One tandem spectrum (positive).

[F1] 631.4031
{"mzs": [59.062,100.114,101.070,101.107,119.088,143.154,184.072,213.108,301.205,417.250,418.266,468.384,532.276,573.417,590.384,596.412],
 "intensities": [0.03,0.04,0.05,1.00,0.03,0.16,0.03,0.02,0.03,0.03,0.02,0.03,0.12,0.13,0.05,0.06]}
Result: Fragments with one fitting formula: 143.154 C8H19N2+, 101.107 C5H13N2+, 101.070 C4H9N2O+. tR 2.2 min.

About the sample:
Run type: pooled QC
Method: QTOF positive mode
Project: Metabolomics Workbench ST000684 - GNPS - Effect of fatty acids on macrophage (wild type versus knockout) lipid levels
Tags: Metabolomics Workbench, ST000684, MS analysis
